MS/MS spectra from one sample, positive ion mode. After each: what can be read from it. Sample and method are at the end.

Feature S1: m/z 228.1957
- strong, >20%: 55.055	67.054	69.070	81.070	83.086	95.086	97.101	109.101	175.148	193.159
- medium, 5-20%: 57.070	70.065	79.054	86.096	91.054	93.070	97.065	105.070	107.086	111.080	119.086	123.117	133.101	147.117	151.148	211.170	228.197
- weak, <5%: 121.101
Ion formula probably C13H26NO2+. Elutes at 203 s.
Peaks:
  m/z 228.197 C13H26NO2+ precursor
  m/z 211.170 C13H23O2+
  m/z 193.159 C13H21O+
  m/z 175.148 C13H19+
  m/z 151.148 C11H19+
  m/z 147.117 C11H15+
  m/z 133.101 C10H13+
  m/z 123.117 C9H15+
  m/z 121.101 C9H13+
  m/z 119.086 C9H11+
  m/z 111.080 C7H11O+
  m/z 109.101 C8H13+
  m/z 107.086 C8H11+
  m/z 105.070 C8H9+
  m/z 97.101 C7H13+
  m/z 97.065 C6H9O+
  m/z 95.086 C7H11+
  m/z 93.070 C7H9+
  m/z 91.054 C7H7+
  m/z 86.096 C5H12N+
  m/z 83.086 C6H11+
  m/z 81.070 C6H9+
  m/z 79.054 C6H7+
  m/z 70.065 C4H8N+
  m/z 69.070 C5H9+
  m/z 67.054 C5H7+
  m/z 57.070 C4H9+
  m/z 55.055 C4H7+

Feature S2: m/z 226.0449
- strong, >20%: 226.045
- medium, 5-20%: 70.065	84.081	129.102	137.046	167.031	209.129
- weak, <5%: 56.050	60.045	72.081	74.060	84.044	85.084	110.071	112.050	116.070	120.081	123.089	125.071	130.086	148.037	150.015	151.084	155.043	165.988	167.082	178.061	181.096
Fragments with one fitting formula: 112.050 C4H6N3O+, 84.044 C4H6NO+, 74.060 C3H8NO+, 60.045 C2H6NO+, 56.050 C3H6N+. Elutes at 20 s.

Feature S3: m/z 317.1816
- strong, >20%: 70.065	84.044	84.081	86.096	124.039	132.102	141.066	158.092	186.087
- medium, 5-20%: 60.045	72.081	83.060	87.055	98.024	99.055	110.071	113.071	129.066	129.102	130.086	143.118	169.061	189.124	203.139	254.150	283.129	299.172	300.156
[M+H]+ of C13H24N4O5; a weak lead is Asn-Ala-Ile, CCC(C)C(NC(=O)C(C)NC(=O)C(N)CC(N)=O)C(=O)O or something close to it. Elutes at 74 s.
Peaks:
  m/z 300.156 C13H22N3O5+
  m/z 299.172 C13H23N4O4+
  m/z 254.150 C12H20N3O3+
  m/z 203.139 C9H19N2O3+
  m/z 189.124 C8H17N2O3+
  m/z 186.087 C7H12N3O3+
  m/z 169.061 C7H9N2O3+
  m/z 158.092 C6H12N3O2+
  m/z 143.118 C7H15N2O+
  m/z 141.066 C6H9N2O2+
  m/z 132.102 C6H14NO2+
  m/z 130.086 C6H12NO2+
  m/z 129.102 C6H13N2O+
  m/z 129.066 C5H9N2O2+
  m/z 124.039 C6H6NO2+
  m/z 113.071 C5H9N2O+
  m/z 110.071 C5H8N3+
  m/z 99.055 C4H7N2O+
  m/z 98.024 C4H4NO2+
  m/z 87.055 C3H7N2O+
  m/z 86.096 C5H12N+
  m/z 84.081 C5H10N+
  m/z 84.044 C4H6NO+
  m/z 83.060 C4H7N2+
  m/z 72.081 C4H10N+
  m/z 70.065 C4H8N+
  m/z 60.045 C2H6NO+
Possible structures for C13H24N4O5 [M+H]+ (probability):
  Asn-Ala-Ile, CCC(C)C(NC(=O)C(C)NC(=O)C(N)CC(N)=O)C(=O)O: 0.40
  Asn-Ala-Leu, CC(C)CC(NC(=O)C(C)NC(=O)C(N)CC(N)=O)C(=O)O: 0.09
  none of these: 0.51

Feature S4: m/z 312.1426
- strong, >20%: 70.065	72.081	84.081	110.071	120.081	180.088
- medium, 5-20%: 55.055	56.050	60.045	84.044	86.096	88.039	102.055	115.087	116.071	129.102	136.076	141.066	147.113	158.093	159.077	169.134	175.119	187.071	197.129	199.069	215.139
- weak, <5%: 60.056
Fragments with one fitting formula: 169.134 C9H17N2O+, 159.077 C6H11N2O3+, 147.113 C6H15N2O2+, 141.066 C6H9N2O2+, 136.076 C8H10NO+, 129.102 C6H13N2O+, 120.081 C8H10N+, 116.071 C5H10NO2+, 115.087 C5H11N2O+, 110.071 C5H8N3+, 102.055 C4H8NO2+, 88.039 C3H6NO2+, 86.096 C5H12N+, 84.081 C5H10N+, 84.044 C4H6NO+, 72.081 C4H10N+, 70.065 C4H8N+, 60.045 C2H6NO+, 56.050 C3H6N+, 55.055 C4H7+. Elutes at 80 s.

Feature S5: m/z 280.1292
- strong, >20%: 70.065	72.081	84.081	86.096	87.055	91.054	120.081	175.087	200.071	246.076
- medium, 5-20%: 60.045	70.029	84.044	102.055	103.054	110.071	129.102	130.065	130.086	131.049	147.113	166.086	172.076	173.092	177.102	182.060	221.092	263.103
[M+H]+ of C13H17N3O4; a weak lead is asparaginyl-phenylalanine, NC(=O)CC(N)C(=O)NC(Cc1ccccc1)C(=O)O or something close to it. Likely class: Carboxylic acids and derivatives. Elutes at 66 s.
Peaks:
  m/z 263.103 C13H15N2O4+
  m/z 221.092 C11H13N2O3+
  m/z 200.071 C12H10NO2+
  m/z 182.060 C12H8NO+
  m/z 177.102 C10H13N2O+
  m/z 175.087 C10H11N2O+
  m/z 173.092 C7H13N2O3+
  m/z 172.076 C11H10NO+
  m/z 166.086 C9H12NO2+
  m/z 131.049 C9H7O+
  m/z 130.086 C6H12NO2+
  m/z 130.065 C9H8N+
  m/z 129.102 C6H13N2O+
  m/z 120.081 C8H10N+
  m/z 110.071 C5H8N3+
  m/z 103.054 C8H7+
  m/z 102.055 C4H8NO2+
  m/z 91.054 C7H7+
  m/z 87.055 C3H7N2O+
  m/z 86.096 C5H12N+
  m/z 84.081 C5H10N+
  m/z 84.044 C4H6NO+
  m/z 72.081 C4H10N+
  m/z 70.065 C4H8N+
  m/z 70.029 C3H4NO+
  m/z 60.045 C2H6NO+
Possible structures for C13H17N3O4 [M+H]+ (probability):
  asparaginyl-phenylalanine, NC(=O)CC(N)C(=O)NC(Cc1ccccc1)C(=O)O: 0.68
  none of these: 0.32

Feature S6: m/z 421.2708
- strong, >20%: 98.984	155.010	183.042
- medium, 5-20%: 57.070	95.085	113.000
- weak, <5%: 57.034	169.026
Ion formula probably C21H42O6P+. Elutes at 280 s.
Peaks:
  m/z 183.042 C5H12O5P+
  m/z 155.010 C3H8O5P+
  m/z 113.000 CH6O4P+
  m/z 98.984 H4O4P+
  m/z 95.085 C7H11+
  m/z 57.070 C4H9+

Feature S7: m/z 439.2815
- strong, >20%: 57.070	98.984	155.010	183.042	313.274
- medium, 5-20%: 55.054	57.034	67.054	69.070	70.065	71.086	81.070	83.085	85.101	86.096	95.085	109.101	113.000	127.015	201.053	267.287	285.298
Fragments with one fitting formula: 109.101 C8H13+, 95.085 C7H11+, 86.096 C5H12N+, 85.101 C6H13+, 83.085 C6H11+, 81.070 C6H9+, 71.086 C5H11+, 70.065 C4H8N+, 69.070 C5H9+, 67.054 C5H7+, 57.070 C4H9+, 57.034 C3H5O+, 55.054 C4H7+. Elutes at 222 s.

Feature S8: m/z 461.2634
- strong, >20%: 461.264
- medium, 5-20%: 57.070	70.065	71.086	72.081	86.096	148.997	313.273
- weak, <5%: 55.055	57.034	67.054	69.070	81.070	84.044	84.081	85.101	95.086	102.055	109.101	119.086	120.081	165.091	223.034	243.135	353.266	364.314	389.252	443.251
Fragments with one fitting formula: 165.091 C10H13O2+, 120.081 C8H10N+, 119.086 C9H11+, 109.101 C8H13+, 102.055 C4H8NO2+, 95.086 C7H11+, 86.096 C5H12N+, 85.101 C6H13+, 84.081 C5H10N+, 84.044 C4H6NO+, 81.070 C6H9+, 72.081 C4H10N+, 71.086 C5H11+, 70.065 C4H8N+, 69.070 C5H9+, 67.054 C5H7+, 57.070 C4H9+, 57.034 C3H5O+, 55.055 C4H7+. Elutes at 207 s.

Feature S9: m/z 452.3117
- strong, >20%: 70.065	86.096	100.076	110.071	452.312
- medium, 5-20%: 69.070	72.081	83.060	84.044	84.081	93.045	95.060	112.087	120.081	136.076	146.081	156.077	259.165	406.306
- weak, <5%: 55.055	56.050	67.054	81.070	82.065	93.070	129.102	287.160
Likely formula C24H41N3O5 ([M+H]+, ion C24H42N3O5+). This scan alone may not settle the call. Elutes at 162 s.
Peaks:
  m/z 452.312 C24H42N3O5+ precursor
  m/z 406.306 C23H40N3O3+
  m/z 259.165 C12H23N2O4+
  m/z 156.077 C6H10N3O2+
  m/z 146.081 C6H12NO3+
  m/z 136.076 C8H10NO+
  m/z 120.081 C8H10N+
  m/z 112.087 C5H10N3+
  m/z 110.071 C5H8N3+
  m/z 100.076 C5H10NO+
  m/z 95.060 C5H7N2+
  m/z 93.045 C5H5N2+
  m/z 86.096 C5H12N+
  m/z 84.081 C5H10N+
  m/z 84.044 C4H6NO+
  m/z 83.060 C4H7N2+
  m/z 72.081 C4H10N+
  m/z 70.065 C4H8N+
  m/z 69.070 C5H9+
  m/z 67.054 C5H7+
  m/z 55.055 C4H7+
Possible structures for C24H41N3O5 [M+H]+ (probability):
  O=C(O)CCCCCCCCCCCCCCCCC(=O)NC(Cc1cnc[nH]1)C(=O)O (in silico): 0.08
  O=C(CCCCCCCC1OC1CCCCCCCCO)NC(Cc1cnc[nH]1)C(=O)O (in silico): 0.05
  none of these: 0.87

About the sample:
Organism or sample type: Mus musculus
MS platform: Q Exactive
Study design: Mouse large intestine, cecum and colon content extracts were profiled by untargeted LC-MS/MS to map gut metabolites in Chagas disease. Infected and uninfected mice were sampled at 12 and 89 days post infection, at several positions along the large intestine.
Run details: method: reverse phase C8, positive ESI, Q Exactive Plus, ddMS2; time: 89 days post infection; treatment: uninfected control; health: healthy; material: cecum tissue
Study: Mice GIMap Large-Intestine Positive
